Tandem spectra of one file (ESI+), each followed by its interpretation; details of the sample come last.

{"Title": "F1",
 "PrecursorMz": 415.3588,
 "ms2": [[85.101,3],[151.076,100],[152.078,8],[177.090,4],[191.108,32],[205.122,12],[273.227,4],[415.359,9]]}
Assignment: Ion formula probably C28H47O2+. Likely class: Prenol lipids. Confidence 0.87. Observed at 7.2 min.
Chance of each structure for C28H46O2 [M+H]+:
  CC(C)=CCCC(C)CCCC(C)CCCC1(C)CCc2cc(O)c(C)c(C)c2O1 (28%)
  CC(C)=CCCC(C)CCCC(C)CCCC1(C)CCc2c(C)c(O)cc(C)c2O1 (13%)
  not listed (59%)
Peak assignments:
  415.359 C28H47O2+ precursor
  205.122 C13H17O2+
  151.076 C9H11O2+

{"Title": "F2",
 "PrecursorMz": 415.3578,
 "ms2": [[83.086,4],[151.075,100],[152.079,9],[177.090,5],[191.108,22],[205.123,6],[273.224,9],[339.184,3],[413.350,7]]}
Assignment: Ion formula probably C28H47O2+. A better scan would help confirm this. Confidence 0.81. Observed at 7.2 min.
Chance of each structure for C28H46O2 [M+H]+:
  dehydro-gamma-tocopherol, Cc1c(O)cc2c(c1C)OC(C)(CCCC(C)CCCC(C)CCCC(C)C)C=C2 (10%)
  CC(=CCCC1(C)CCc2cc(O)c(C)c(C)c2O1)CCCC(C)CCCC(C)C (6%)
  CC(C)=CCCC(C)CCCC(C)CCCC1(C)CCc2cc(O)c(C)c(C)c2O1 (6%)
  CC(=CCCC(C)CCCC1(C)CCc2c(C)c(O)cc(C)c2O1)CCCC(C)C (4%)
  CC(=CCCC(C)CCCC1(C)CCc2cc(O)c(C)c(C)c2O1)CCCC(C)C (4%)
  not listed (70%)
Peak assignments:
  205.123 C13H17O2+
  177.090 C11H13O2+
  151.075 C9H11O2+

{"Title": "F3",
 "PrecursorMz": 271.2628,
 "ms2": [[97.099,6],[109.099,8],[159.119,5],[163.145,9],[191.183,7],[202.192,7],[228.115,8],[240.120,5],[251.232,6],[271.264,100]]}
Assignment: Ion formula probably C17H35O2+. Observed at 7.3 min.

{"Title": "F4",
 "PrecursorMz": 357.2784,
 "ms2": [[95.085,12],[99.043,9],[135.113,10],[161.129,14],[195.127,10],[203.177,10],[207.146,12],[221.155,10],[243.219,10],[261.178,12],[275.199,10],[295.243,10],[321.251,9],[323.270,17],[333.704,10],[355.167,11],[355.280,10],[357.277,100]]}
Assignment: Ion formula probably C24H37O2+. Observed at 7.4 min.

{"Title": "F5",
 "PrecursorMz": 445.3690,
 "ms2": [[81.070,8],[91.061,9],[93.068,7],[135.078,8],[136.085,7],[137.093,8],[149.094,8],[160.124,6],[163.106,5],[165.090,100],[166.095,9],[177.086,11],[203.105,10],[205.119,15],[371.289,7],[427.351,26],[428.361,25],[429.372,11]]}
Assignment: Ion formula probably C29H49O3+. A better scan would help confirm this. Confidence 0.90. Observed at 7.5 min.
Peak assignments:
  428.361 C29H48O2+•
  203.105 C13H15O2+
  165.090 C10H13O2+
  81.070 C6H9+

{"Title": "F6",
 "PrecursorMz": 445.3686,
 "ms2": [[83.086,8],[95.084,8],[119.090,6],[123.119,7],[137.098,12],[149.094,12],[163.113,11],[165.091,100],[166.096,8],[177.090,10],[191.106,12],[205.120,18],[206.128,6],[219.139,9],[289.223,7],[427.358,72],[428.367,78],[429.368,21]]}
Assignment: Likely formula C29H48O3 ([M+H]+, ion C29H49O3+). Likely class: Prenol lipids. Confidence 0.82. Observed at 7.5 min.
Chance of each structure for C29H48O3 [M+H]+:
  Cc1c(C)c2c(c(C)c1O)CC(=O)C(C)(CCCC(C)CCCC(C)CCCC(C)C)O2 (4%)
  Cc1c(C)c2c(c(C)c1O)CCC(C)(CCCC(C)CCCC(C)CCCC(C)C=O)O2 (in silico) (3%)
  Cc1c(C)c2c(c(C)c1O)CCC(C)(CCCC(C)CCCC(C)CCCC1(C)CO1)O2 (in silico) (3%)
  not listed (90%)
Peak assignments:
  427.358 C29H47O2+ loss of H2O
  205.120 C13H17O2+
  191.106 C12H15O2+
  177.090 C11H13O2+
  165.091 C10H13O2+
  95.084 C7H11+
  83.086 C6H11+

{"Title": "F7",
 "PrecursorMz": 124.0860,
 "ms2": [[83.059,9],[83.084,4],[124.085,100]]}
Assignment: Ion formula C6H10N3+; adduct and structure open. A better scan would help confirm this. Confidence 0.96. Observed at 7.5 min.
Peak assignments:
  124.085 C6H10N3+ precursor
  83.059 C4H7N2+ loss of C2H3N

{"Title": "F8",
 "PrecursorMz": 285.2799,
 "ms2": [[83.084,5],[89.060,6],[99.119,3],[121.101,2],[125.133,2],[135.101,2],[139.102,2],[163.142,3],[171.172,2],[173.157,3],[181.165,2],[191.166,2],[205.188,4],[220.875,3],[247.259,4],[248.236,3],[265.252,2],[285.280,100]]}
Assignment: By mass alone: 125.133 C9H17+, 89.060 C4H9O2+. Often a marker: 89.060 (polyethylene glycol unit); isomers are possible. Observed at 7.6 min.

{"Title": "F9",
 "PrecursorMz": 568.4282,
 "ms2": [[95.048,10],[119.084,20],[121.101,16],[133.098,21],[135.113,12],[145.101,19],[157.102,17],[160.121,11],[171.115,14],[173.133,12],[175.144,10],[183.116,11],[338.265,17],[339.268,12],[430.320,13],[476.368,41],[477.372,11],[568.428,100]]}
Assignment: By mass alone: 173.133 C13H17+, 145.101 C11H13+, 121.101 C9H13+. Observed at 7.8 min.

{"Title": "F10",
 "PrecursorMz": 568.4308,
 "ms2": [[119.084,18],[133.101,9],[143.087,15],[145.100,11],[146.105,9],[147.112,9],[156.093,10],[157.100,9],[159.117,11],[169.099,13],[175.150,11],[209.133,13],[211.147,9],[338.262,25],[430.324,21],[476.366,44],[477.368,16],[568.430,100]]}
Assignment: By mass alone: 157.100 C12H13+, 145.100 C11H13+, 133.101 C10H13+, 119.084 C9H11+. Observed at 7.8 min.

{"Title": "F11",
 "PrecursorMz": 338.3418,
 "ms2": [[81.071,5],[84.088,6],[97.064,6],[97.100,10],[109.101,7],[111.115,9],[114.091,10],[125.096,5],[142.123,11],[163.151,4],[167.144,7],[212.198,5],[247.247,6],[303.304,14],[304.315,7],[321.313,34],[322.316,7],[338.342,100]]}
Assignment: A weak lead: FA 22:1 amide, C22H43NO, [M+H]+. Confidence 0.55. Observed at 7.9 min.
Peak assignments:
  338.342 C22H44NO+ precursor
  321.313 C22H41O+ loss of NH3
  303.304 C22H39+ loss of H2O + NH3
  142.123 C8H16NO+
  125.096 C8H13O+
  114.091 C6H12NO+
  109.101 C8H13+
  97.100 C7H13+
  97.064 C6H9O+

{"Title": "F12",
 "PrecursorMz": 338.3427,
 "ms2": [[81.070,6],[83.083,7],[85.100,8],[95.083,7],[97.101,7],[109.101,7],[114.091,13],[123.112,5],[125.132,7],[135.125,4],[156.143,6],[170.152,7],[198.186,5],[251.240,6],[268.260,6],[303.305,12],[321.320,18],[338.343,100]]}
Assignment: Ion formula probably C22H44NO+. Observed at 7.9 min.

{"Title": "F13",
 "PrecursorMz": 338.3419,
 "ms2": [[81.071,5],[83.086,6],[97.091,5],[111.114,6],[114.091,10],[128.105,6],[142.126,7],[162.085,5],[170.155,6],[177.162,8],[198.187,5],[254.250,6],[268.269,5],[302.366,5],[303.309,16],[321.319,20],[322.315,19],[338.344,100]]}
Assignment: By mass alone: 83.086 C6H11+. Observed at 7.9 min.

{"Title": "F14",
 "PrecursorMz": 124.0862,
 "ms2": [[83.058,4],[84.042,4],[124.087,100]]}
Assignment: Ion formula C6H10N3+; adduct and structure open. A better scan would help confirm this. Observed at 8.0 min.

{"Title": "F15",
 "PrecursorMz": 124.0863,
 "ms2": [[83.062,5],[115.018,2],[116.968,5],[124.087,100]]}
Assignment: Ion formula C6H10N3+; adduct and structure open. A better scan would help confirm this. Observed at 8.1 min.

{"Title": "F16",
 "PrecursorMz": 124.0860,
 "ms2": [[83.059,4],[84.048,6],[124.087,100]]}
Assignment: Ion formula probably C6H10N3+. A better scan would help confirm this. Observed at 8.1 min.

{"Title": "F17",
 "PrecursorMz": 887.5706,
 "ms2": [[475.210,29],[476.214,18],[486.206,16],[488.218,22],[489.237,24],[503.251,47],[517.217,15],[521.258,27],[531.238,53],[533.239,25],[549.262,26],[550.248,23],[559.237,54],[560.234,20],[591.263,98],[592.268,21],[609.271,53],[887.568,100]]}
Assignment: Ion formula probably C55H75N4O6+. Likely class: Tetrapyrroles and derivatives. Confidence 0.56. Observed at 8.1 min.
Chance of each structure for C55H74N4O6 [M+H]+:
  Bacteriochlorophyll B, CC=C1c2cc3[nH]c4c(c3C)C(=O)C(C(=O)OC)c4c3nc(cc4[nH]c(cc(n2)C1C)c(C(C)=O)c4C)C(C)C3CCC(=O)OCC=C(C)CCCC(C)CCCC(C)CCCC(C)C (32%)
  not listed (68%)
Peak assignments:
  887.568 C55H75N4O6+ precursor
  609.271 C35H37N4O6+
  591.263 C37H37NO6+•
  549.262 C36H37O5+
  531.238 C33H31N4O3+
  517.217 C29H31N3O6+•
  503.251 C30H35N2O5+
  489.237 C29H33N2O5+
  486.206 C33H28NO3+
  476.214 C27H30N3O5+

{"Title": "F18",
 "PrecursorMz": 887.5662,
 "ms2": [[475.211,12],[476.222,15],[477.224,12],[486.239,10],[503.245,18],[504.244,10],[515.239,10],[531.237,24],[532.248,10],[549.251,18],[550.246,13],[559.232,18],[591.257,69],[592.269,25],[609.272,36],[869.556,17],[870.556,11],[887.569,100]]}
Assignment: Ion formula probably C55H75N4O6+. Likely class: Tetrapyrroles and derivatives. Confidence 0.58. Observed at 8.1 min.
Chance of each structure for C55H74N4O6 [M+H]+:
  Bacteriochlorophyll B, CC=C1c2cc3[nH]c4c(c3C)C(=O)C(C(=O)OC)c4c3nc(cc4[nH]c(cc(n2)C1C)c(C(C)=O)c4C)C(C)C3CCC(=O)OCC=C(C)CCCC(C)CCCC(C)CCCC(C)C (21%)
  C=Cc1c(=CO)c2cc3nc(c4c5nc(cc6[nH]c(cc1[nH]2)c(C)c6CC)=C(C)C5=C(O)C4C(=O)OC)C(CCC(=O)OCC=C(C)CCCC(C)CCCC(C)CCCC(C)C)C3C (5%)
  not listed (74%)
Peak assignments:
  887.569 C55H75N4O6+ precursor
  870.556 C55H74N4O5+•
  869.556 C55H73N4O5+ loss of H2O
  609.272 C35H37N4O6+
  592.269 C37H38NO6+
  591.257 C35H35N4O5+
  559.232 C34H31N4O4+
  550.246 C34H34N2O5+•
  549.251 C33H33N4O4+
  532.248 C35H34NO4+
  531.237 C33H31N4O3+
  503.245 C32H31N4O2+
  476.222 C32H30NO3+

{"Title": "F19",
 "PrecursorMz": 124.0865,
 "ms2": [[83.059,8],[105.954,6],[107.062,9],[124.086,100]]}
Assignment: Ion formula C6H10N3+; adduct and structure open. A better scan would help confirm this. Observed at 8.2 min.

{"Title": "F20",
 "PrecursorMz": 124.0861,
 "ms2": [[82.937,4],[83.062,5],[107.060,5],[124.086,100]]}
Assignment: Ion formula probably C6H10N3+. Observed at 8.2 min.

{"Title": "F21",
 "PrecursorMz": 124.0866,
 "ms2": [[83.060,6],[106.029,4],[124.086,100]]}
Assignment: Ion formula C6H10N3+; adduct and structure open. A better scan would help confirm this. Confidence 0.98. Observed at 8.2 min.
Peak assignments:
  124.086 C6H10N3+ precursor
  83.060 C4H7N2+ loss of C2H3N

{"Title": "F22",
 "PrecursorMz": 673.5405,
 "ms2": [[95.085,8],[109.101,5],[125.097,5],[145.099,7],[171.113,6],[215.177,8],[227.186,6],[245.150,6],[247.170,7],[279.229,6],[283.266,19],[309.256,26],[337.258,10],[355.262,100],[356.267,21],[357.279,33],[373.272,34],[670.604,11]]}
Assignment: Tentatively CCCCCCCCC=CCCCCCCCC(=O)OC1CCC2(C)C(C1)CC(O)C1C2CC(O)C2(C)C(C(C)CCC(=O)O)CCC12 or a related isomer (C42H72O6, [M+H]+). Likely class: Steroids and steroid derivatives. Confidence 0.67. Observed at 8.3 min.
Peak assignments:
  373.272 C24H37O3+
  357.279 C24H37O2+
  355.262 C24H35O2+
  337.258 C17H37O6+
  309.256 C23H33+
  279.229 C18H31O2+
  109.101 C8H13+
  95.085 C7H11+

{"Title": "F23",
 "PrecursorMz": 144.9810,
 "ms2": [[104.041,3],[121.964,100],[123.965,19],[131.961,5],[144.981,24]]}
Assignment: Reads as inorganic or metal-containing ion. Confidence 0.80. Observed at 8.3 min.

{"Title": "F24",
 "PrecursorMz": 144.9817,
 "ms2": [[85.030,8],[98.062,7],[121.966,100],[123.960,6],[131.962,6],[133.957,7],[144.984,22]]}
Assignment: Ion formula probably C2H7ClO3P+. Much of the strong signal is not assigned to this ion. Observed at 8.4 min.

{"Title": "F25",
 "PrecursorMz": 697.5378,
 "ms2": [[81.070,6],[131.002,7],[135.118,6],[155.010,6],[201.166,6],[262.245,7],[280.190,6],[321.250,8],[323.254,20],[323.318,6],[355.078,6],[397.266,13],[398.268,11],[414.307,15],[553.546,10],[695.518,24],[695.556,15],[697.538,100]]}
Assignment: Ion formula probably C42H74NaO6+. Another ion of the same compound would help confirm this. Observed at 8.4 min.

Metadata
Species: Homo sapiens
Instrument: maXis
Run details: material: feces; method: reverse phase C18, ESI positive, maXis II; extract: methanol-water (1:1); clinical group: healthy
Study: twin study
Repository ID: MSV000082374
